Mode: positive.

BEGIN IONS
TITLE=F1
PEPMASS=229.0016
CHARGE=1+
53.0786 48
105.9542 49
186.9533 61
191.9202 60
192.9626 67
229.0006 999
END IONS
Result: Likely inorganic or metal-containing ion. (p = 0.65). RT = 83 s

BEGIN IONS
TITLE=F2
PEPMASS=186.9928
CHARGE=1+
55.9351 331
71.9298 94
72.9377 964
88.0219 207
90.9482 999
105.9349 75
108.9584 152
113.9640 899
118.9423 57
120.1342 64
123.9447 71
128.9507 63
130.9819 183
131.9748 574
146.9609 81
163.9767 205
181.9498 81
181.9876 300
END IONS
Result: Likely inorganic or metal-containing ion. (p = 0.80). RT = 227 s

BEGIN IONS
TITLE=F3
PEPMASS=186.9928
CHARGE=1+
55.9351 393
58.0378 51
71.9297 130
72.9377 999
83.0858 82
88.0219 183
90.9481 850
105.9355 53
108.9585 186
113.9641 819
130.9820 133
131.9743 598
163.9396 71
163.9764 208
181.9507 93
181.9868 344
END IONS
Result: Likely inorganic or metal-containing ion. (p = 0.80). RT = 346 s

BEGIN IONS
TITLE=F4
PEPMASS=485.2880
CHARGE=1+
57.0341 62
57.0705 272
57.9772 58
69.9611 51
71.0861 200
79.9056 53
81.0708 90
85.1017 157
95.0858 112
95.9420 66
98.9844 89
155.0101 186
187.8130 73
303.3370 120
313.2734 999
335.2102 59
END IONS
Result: The ion is C22H46O9P+. RT = 662 s

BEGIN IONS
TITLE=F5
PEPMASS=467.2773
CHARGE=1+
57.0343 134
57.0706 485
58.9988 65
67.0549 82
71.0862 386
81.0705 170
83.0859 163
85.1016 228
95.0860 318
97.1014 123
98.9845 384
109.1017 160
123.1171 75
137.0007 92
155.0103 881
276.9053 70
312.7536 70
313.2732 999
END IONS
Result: Tentative composition C22H44O8P+. (p = 0.68). RT = 681 s.
Assigned peaks: 57.0343 C3H5O+ | 57.0706 C4H9+ | 67.0549 C5H7+ | 71.0862 C5H11+ | 81.0705 C6H9+ | 83.0859 C6H11+ | 85.1016 C6H13+ | 95.0860 C7H11+ | 97.1014 C7H13+ | 98.9845 H4O4P+ | 109.1017 C8H13+ | 123.1171 C9H15+ | 137.0007 C3H6O4P+ | 155.0103 C3H8O5P+

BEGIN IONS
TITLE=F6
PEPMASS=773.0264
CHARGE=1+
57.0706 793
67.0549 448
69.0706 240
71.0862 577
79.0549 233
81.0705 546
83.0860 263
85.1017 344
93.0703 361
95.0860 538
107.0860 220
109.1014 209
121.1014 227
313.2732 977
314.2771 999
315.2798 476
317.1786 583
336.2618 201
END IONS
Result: Small ions: 121.1014 C9H13+, 109.1014 C8H13+, 107.0860 C8H11+, 95.0860 C7H11+, 93.0703 C7H9+, 85.1017 C6H13+, 83.0860 C6H11+, 81.0705 C6H9+, 79.0549 C6H7+, 71.0862 C5H11+, 69.0706 C5H9+, 67.0549 C5H7+, 57.0706 C4H9+. RT = 803 s

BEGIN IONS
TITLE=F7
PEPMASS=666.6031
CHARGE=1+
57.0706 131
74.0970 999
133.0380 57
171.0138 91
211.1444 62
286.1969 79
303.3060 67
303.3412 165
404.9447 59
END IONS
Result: Tentative composition C41H80NO5+. (p = 0.67). RT = 890 s.
Assigned peaks: 57.0706 C4H9+ | 74.0970 C4H12N+ | 303.3060 C22H39+

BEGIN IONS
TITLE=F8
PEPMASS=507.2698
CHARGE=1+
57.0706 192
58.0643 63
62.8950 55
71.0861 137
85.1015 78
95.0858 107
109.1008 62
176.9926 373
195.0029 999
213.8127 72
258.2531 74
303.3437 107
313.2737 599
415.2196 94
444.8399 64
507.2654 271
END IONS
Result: Likely the lipid LPG 16:0 (C22H45O9P, [M+Na]+). (p = 0.85). RT = 917 s.
Assigned peaks: 57.0706 C4H9+ | 71.0861 C5H11+ | 85.1015 C6H13+ | 95.0858 C7H11+ | 109.1008 C8H13+ | 176.9926 C3H7NaO5P+ | 195.0029 C3H9NaO6P+ | 507.2654 C22H45NaO9P+ (precursor)

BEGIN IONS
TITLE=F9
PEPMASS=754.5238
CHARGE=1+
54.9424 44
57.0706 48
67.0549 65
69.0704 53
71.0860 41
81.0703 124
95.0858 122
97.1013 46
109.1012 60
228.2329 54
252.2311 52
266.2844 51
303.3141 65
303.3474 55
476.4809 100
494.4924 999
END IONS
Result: Tentative composition C38H77NO11P+. RT = 921 s

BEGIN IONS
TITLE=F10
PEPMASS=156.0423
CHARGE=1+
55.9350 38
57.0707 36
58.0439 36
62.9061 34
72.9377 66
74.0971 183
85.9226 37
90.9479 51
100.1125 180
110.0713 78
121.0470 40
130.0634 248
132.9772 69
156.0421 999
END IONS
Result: Not annotated. RT = 930 s

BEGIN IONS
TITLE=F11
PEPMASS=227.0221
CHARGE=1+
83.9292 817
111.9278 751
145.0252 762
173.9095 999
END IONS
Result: Likely inorganic or metal-containing ion. (p = 0.65). RT = 1040 s

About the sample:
Instrument: Q Exactive HF
Sample metadata: run type: blank; method: C18 reverse phase, positive ESI, Q Exactive HF
Data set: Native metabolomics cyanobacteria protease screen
